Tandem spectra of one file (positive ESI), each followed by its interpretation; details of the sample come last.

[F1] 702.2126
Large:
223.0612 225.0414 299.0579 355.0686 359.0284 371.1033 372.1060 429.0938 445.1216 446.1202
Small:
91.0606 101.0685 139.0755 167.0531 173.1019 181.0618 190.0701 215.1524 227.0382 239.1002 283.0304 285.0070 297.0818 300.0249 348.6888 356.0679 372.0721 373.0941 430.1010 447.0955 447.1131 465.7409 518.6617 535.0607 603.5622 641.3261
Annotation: Likely siloxane background ion. This scan alone may not settle the call. Elutes at 8.4 min.

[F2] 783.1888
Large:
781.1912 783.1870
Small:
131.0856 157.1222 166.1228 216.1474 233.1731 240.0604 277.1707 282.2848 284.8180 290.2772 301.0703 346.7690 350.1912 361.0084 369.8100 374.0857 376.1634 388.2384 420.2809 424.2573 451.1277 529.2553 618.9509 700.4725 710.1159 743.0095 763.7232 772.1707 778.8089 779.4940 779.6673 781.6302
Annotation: Unassigned. Elutes at 8.9 min.

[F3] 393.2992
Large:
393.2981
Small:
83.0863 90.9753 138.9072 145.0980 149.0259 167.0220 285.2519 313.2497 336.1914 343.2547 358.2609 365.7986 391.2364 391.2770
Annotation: Tentative composition C22H42NaO4+. This scan alone may not settle the call. Elutes at 8.1 min.

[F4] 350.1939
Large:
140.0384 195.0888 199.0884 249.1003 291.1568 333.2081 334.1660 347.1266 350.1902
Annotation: Tentative composition C22H25N2O2+. What was isolated is the M+1 isotope of that ion. Elutes at 10.1 min.

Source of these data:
Sample metadata: a blank or control run
